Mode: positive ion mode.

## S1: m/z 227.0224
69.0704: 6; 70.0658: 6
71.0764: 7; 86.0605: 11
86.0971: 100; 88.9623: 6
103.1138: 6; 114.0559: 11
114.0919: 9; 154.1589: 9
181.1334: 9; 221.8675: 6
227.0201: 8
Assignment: Small ions: 69.0704 C5H9+. No confident formula. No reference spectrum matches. RT = 0.2 min

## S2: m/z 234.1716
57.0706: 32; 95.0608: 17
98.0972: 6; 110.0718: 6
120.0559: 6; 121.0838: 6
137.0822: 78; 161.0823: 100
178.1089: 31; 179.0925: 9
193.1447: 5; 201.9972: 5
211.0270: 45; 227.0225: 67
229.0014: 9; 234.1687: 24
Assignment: Ion C12H20N5+, likely [M+H]+ of C12H19N5; structure open. (p = 0.74). RT = 0.3 min.
Peak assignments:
193.1447 C10H17N4+ loss of C2H3N
178.1089 C8H12N5+ loss of C4H8
161.0823 C8H9N4+ loss of C4H11N
137.0822 C6H9N4+ loss of C6H11N
120.0559 C6H6N3+ loss of C6H14N2
110.0718 C5H8N3+ loss of C7H12N2
98.0972 C6H12N+ loss of C6H8N4
95.0608 C5H7N2+ loss of C7H13N3
57.0706 C4H9+ loss of C8H11N5

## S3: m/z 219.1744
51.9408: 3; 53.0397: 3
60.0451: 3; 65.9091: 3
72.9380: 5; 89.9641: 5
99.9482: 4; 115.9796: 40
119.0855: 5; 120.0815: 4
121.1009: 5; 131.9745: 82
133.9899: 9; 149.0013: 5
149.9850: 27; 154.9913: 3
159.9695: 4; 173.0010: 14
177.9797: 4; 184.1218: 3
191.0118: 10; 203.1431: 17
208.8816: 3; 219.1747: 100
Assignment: Composition C15H23O+; not identified further. This scan alone may not settle the call. Much of the strong signal is not assigned to this ion. RT = 0.5 min

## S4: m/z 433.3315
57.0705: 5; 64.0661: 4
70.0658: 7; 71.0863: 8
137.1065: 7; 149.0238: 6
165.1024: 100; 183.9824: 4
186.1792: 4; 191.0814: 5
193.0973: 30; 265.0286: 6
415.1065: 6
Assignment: Tentative composition C27H45O4+. This spectrum alone may not be enough to confirm it. Much of the strong signal is not assigned to this ion. RT = 0.5 min

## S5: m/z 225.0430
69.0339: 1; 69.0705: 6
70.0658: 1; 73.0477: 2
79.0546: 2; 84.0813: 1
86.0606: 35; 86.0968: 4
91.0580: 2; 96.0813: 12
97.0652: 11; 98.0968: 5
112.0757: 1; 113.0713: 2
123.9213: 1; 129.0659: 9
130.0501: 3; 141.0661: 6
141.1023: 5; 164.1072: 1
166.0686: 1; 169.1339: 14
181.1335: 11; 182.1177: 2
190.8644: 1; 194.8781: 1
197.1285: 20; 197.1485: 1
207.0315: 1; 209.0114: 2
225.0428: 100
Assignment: Small ions: 113.0713 C5H9N2O+, 97.0652 C6H9O+, 86.0606 C4H8NO+. No confident formula. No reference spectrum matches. RT = 0.5 min

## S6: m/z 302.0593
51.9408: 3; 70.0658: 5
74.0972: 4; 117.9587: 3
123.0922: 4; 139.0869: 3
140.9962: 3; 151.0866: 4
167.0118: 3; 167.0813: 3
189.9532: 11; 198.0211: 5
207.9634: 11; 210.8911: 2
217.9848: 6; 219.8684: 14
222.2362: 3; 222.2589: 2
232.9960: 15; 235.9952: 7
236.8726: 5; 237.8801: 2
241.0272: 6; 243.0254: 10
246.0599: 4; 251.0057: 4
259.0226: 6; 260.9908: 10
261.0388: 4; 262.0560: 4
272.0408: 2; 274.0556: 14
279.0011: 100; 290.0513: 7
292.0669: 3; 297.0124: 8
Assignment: Reads as calcium adduct ion (CaC7H20NO7S+). (p = 0.53). RT = 0.5 min

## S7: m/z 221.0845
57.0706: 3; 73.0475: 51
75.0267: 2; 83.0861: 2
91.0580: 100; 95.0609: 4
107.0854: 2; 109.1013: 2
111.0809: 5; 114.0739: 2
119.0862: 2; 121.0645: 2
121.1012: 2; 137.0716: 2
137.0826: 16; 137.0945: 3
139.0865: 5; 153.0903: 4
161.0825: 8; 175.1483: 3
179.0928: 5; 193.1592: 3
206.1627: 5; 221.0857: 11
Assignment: Likely metal adduct ion. (p = 0.97). RT = 0.3 min

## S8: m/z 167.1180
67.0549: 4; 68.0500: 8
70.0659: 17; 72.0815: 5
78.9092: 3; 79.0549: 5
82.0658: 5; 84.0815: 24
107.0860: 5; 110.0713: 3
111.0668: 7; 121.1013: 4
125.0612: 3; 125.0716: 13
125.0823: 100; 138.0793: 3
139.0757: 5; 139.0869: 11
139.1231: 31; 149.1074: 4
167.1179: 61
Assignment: Composition C9H15N2O+; not identified further. RT = 0.2 min

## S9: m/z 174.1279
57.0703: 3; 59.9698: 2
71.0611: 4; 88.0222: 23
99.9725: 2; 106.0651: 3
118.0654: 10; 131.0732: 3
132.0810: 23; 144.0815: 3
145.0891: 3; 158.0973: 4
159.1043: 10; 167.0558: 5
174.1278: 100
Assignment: [M+H]+ of C12H15N; best candidate, uncertain: 2,2,4-Trimethyl-1,2-dihydroquinoline, CC1=CC(C)(C)Nc2ccccc21. (p = 0.66). RT = 0.3 min.
Ranked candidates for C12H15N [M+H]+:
2,2,4-Trimethyl-1,2-dihydroquinoline, CC1=CC(C)(C)Nc2ccccc21 (66%)
other (34%)
Peak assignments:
174.1278 C12H16N+ (precursor)
159.1043 C11H13N+•
158.0973 C11H12N+ loss of CH4
145.0891 C10H11N+•
144.0815 C10H10N+ loss of C2H6
132.0810 C9H10N+ loss of C3H6
131.0732 C9H9N+•
118.0654 C8H8N+ loss of C4H8
106.0651 C7H8N+ loss of C5H8
57.0703 C4H9+ loss of C8H7N

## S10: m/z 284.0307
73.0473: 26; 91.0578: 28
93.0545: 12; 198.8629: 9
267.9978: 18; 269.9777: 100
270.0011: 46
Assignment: Likely inorganic or metal-containing ion. This scan alone may not settle the call. (p = 0.59). RT = 0.1 min

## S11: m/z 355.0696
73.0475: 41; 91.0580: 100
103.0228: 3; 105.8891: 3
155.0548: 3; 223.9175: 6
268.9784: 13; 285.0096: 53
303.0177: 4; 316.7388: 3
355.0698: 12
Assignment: Likely siloxane background ion. (p = 0.95). RT = 0.5 min

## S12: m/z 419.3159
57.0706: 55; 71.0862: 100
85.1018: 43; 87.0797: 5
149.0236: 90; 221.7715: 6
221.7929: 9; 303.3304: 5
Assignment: Ion C26H43O4+, likely [M+H]+ of C26H42O4; structure open. (p = 0.97). RT = 0.3 min.
Ranked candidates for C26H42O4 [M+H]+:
Diisononyl phthalate, CC(C)CCCCCCOC(=O)c1ccccc1C(=O)OCCCCCCC(C)C (30%)
Bis(3,5,5-trimethylhexyl) phthalate, CC(CCOC(=O)c1ccccc1C(=O)OCCC(C)CC(C)(C)C)CC(C)(C)C (5%)
bis(2,4-dimethylheptyl) benzene-1,2-dicarboxylate, CCCC(C)CC(C)COC(=O)c1ccccc1C(=O)OCC(C)CC(C)CCC (3%)
other (62%)
Peak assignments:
149.0236 C8H5O3+
87.0797 C5H11O+
85.1018 C6H13+
71.0862 C5H11+
57.0706 C4H9+

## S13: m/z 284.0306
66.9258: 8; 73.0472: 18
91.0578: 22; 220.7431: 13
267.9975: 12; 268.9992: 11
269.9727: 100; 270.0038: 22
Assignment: Likely inorganic or metal-containing ion. This scan alone may not settle the call. (p = 0.65). RT = 0.4 min

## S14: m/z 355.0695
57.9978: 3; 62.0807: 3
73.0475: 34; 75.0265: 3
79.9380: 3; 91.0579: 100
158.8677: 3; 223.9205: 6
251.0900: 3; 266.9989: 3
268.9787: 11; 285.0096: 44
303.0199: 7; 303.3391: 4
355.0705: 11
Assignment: Likely siloxane background ion. (p = 0.95). RT = 0.2 min

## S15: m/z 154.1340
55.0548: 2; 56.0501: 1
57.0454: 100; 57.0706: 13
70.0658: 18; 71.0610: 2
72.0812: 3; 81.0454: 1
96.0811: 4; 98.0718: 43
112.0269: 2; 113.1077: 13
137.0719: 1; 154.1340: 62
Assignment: Ion C8H16N3+, likely [M+H]+ of C8H15N3; structure open. (p = 0.90). RT = 0.4 min.
Peak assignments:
154.1340 C8H16N3+ (precursor)
113.1077 C6H13N2+ loss of C2H3N
98.0718 C4H8N3+ loss of C4H8
70.0658 C4H8N+ loss of C4H8N2
57.0706 C4H9+ loss of C4H7N3
57.0454 C2H5N2+ loss of C6H11N

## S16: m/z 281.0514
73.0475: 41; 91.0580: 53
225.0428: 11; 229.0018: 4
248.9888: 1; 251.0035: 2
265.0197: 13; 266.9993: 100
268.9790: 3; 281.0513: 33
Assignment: Likely siloxane background ion. (p = 0.95). RT = 0.5 min

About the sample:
Sample origin: Bacillus subtilis
Study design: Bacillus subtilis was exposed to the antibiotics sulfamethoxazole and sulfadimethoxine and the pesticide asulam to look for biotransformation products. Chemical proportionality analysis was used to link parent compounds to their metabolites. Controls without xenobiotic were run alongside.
Treatment: sulfadimethoxine
Dataset: ChemProp2-Xenobiotic Metabolism
Keywords: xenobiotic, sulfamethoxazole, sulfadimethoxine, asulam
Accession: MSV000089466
